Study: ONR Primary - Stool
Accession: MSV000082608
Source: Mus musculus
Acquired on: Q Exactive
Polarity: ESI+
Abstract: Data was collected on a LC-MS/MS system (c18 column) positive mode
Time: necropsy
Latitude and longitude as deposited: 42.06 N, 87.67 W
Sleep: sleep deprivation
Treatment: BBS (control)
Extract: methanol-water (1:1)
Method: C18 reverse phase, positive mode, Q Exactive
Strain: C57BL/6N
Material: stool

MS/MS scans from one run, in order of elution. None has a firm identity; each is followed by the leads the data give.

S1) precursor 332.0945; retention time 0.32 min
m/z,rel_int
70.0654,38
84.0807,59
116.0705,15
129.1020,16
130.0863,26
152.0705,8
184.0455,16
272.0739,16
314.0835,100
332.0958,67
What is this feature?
[M+Na]+ of C11H19NO9; a weak lead is CC(=O)NC1CC(O)(C(=O)O)OC(C(O)C(O)CO)C1O or something close to it. (p = 0.51).
Peaks: 70.0654 C4H8N+ | 84.0807 C5H10N+ | 116.0705 C5H10NO2+ | 130.0863 C6H12NO2+ | 152.0705 C8H10NO2+ | 184.0455 C4H10NO7+ | 272.0739 C9H15NNaO7+ loss of C2H4O2 | 314.0835 C11H17NNaO8+ loss of H2O | 332.0958 precursor
Candidates for C11H19NO9 [M+Na]+, with the chance of each: N-acetylneuraminate, CC(=O)NC1C(O)CC(O)(C(=O)O)OC1C(O)C(O)CO (0.28) | CC(=O)NC(O)(CC(=O)C(=O)O)CC(O)C(O)C(O)CO (0.08) | CC(=O)N(O)C1C(O)CC(O)(C(=O)O)OC1CC(O)CO (0.07) | CC(=O)NC1CC(O)(C(=O)O)OC(C(O)C(O)CO)C1O (0.07) | none of these (0.50)

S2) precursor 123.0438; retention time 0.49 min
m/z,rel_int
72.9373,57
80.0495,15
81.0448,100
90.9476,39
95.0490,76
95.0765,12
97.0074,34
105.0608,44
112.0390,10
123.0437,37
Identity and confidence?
Likely formula C7H6O2 ([M+H]+, ion C7H7O2+).

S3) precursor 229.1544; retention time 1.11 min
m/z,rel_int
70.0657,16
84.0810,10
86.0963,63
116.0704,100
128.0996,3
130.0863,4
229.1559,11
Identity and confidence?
[M+H]+ of C11H20N2O3; a weak lead is H-Ile-Pro-OH, CCC(C)C(N)C(=O)N1CCCC1C(=O)O or something close to it. Likely class: Carboxylic acids and derivatives. (p = 0.51).
Peaks: 70.0657 C4H8N+ | 84.0810 C5H10N+ | 86.0963 C5H12N+ | 116.0704 C5H10NO2+ | 130.0863 C6H12NO2+ loss of C5H9NO | 229.1559 precursor
Candidates for C11H20N2O3 [M+H]+, with the chance of each: H-Ile-Pro-OH, CCC(C)C(N)C(=O)N1CCCC1C(=O)O (0.18) | Leucylproline, CC(C)CC(N)C(=O)N1CCCC1C(=O)O (0.14) | none of these (0.68)

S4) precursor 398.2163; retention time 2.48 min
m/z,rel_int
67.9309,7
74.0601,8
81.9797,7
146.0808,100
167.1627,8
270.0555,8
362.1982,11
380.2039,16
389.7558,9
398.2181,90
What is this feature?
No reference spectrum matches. Formula candidates: C20H32NO7+ (33% of fragment height). If right, neutral C20H31NO7, [M+H]+. Assuming C20H32NO7+: assigned ions: 146.0808 C6H12NO3+, 74.0601 C3H8NO+.

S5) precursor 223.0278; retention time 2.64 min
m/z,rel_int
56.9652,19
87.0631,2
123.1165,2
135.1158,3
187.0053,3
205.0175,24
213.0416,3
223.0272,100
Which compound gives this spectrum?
Reads as calcium adduct ion (CaC9H11O4+). (p = 0.58)

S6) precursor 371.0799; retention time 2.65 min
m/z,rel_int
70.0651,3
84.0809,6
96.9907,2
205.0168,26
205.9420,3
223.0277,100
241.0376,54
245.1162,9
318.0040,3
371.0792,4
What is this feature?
Reads as metal adduct ion. (p = 0.79)

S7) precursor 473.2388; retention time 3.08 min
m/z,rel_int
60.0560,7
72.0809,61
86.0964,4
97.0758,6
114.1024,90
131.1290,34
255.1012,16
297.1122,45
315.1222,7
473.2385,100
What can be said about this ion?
Likely formula C24H32N4O6 ([M+H]+, ion C24H33N4O6+). This scan alone may not settle the call. (p = 0.86).
Peaks: 72.0809 C4H10N+ | 86.0964 C5H12N+ | 97.0758 C5H9N2+ | 114.1024 C5H12N3+ | 131.1290 C5H15N4+ | 255.1012 C16H15O3+ | 297.1122 C18H17O4+ | 315.1222 C18H19O5+ | 473.2385 precursor

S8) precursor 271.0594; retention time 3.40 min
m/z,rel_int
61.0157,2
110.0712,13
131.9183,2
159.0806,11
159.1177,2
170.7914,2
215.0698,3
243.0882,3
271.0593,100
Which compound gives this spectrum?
Tentative composition C15H11O5+.
